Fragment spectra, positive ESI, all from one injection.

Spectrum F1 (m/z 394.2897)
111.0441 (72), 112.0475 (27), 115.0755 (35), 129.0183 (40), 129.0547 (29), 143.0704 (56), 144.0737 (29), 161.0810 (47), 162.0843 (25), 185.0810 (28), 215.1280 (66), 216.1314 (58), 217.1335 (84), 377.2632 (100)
Precursor loses NH3 to 377.2632. By mass alone: 161.0810 C7H13O4+, 143.0704 C7H11O3+, 129.0547 C6H9O3+, 129.0183 C5H5O4+, 115.0755 C6H11O2+, 111.0441 C6H7O2+. Formula: undetermined. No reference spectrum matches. RT = 9.6 min

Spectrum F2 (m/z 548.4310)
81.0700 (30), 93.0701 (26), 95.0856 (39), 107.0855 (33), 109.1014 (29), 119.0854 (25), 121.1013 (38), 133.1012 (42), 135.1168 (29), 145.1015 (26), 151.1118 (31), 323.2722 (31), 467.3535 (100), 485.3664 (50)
Ion formula probably C33H58NO5+. Estimated probability 0.67. RT = 10.6 min.
Fragment ions: 467.3535 = C31H47O3+ loss of C2H11NO2 | 151.1118 = C10H15O+ | 145.1015 = C11H13+ | 135.1168 = C10H15+ | 133.1012 = C10H13+ | 121.1013 = C9H13+ | 119.0854 = C9H11+ | 109.1014 = C8H13+ | 107.0855 = C8H11+ | 95.0856 = C7H11+ | 93.0701 = C7H9+ | 81.0700 = C6H9+

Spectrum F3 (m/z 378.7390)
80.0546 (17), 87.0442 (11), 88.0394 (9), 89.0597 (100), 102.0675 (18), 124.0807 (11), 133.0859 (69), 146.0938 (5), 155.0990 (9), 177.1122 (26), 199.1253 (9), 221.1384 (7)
By mass alone: 133.0859 C6H13O3+, 89.0597 C4H9O2+, 88.0394 C3H6NO2+, 87.0442 C4H7O2+. Formula: undetermined. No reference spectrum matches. RT = 5.1 min

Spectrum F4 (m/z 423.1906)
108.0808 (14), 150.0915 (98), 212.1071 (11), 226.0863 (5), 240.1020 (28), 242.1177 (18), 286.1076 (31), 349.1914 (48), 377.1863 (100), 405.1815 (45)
Likely formula C24H26N2O5 ([M+H]+, ion C24H27N2O5+). Estimated probability 0.86. RT = 7.8 min.
Fragment ions: 405.1815 = C24H25N2O4+ loss of H2O | 377.1863 = C23H25N2O3+ loss of CH2O2 | 349.1914 = C22H25N2O2+ loss of C2H2O3 | 286.1076 = C16H16NO4+ | 242.1177 = C15H16NO2+ | 240.1020 = C15H14NO2+ | 226.0863 = C14H12NO2+ | 212.1071 = C14H14NO+ | 150.0915 = C9H12NO+ | 108.0808 = C7H10N+

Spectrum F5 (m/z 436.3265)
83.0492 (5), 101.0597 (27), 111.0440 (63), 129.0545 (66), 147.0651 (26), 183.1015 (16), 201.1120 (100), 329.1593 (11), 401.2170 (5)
Tentative formulas, best first: C22H46NO7+ (84% of fragment height). Top candidate: [M+NH4]+ of C22H42O7. Under C22H46NO7+: peaks explained: 201.1120 C10H17O4+, 183.1015 C10H15O3+, 147.0651 C6H11O4+, 129.0545 C6H9O3+, 111.0440 C6H7O2+, 101.0597 C5H9O2+, 83.0492 C5H7O+. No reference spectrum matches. RT = 7.5 min

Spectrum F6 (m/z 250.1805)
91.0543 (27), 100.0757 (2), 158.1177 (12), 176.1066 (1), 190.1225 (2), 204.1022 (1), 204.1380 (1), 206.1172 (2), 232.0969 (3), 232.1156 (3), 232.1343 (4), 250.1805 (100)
Likely formula C15H24NO2 ([M]+, ion C15H24NO2+). Estimated probability 0.86. RT = 0.7 min.
Fragment ions: 250.1805 = precursor | 206.1172 = C12H16NO2+ loss of C3H8 | 204.1380 = C13H18NO+ loss of C2H6O | 190.1225 = C12H16NO+ loss of C3H8O | 176.1066 = C11H14NO+ loss of C4H10O | 158.1177 = C8H16NO2+ loss of C7H8 | 100.0757 = C5H10NO+ | 91.0543 = C7H7+
Candidates, with the chance of each: C[N+](C)(CCCCCC(=O)O)Cc1ccccc1 as [M]+ (in silico) (21%) | 8-(benzylamino)octanoic acid, O=C(O)CCCCCCCNCc1ccccc1 as [M+H]+ (3%) | something else (76%)

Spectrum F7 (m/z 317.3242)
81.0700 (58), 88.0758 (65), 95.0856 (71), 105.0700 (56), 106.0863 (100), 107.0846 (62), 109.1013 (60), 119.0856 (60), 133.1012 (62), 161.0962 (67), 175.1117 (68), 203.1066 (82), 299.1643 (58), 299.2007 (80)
The ion is C19H42NO2+. What was isolated is the M+1 isotope of that ion. RT = 9.7 min

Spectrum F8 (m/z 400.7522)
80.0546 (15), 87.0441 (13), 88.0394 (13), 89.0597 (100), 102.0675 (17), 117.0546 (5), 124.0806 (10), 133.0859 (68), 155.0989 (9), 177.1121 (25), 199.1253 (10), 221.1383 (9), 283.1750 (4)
By mass alone: 133.0859 C6H13O3+, 117.0546 C5H9O3+, 89.0597 C4H9O2+, 88.0394 C3H6NO2+, 87.0441 C4H7O2+. Formula: undetermined. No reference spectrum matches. RT = 5.2 min

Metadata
Source given for the study: environmental samples
Mass spectrometer: Q Exactive
Study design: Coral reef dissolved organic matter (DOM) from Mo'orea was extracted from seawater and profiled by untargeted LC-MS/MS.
Method: Q Exactive LC-MS/MS, PPL extract
Setting: coral reef, Mo'orea
Material: seawater DOM (PPL extract)
Study: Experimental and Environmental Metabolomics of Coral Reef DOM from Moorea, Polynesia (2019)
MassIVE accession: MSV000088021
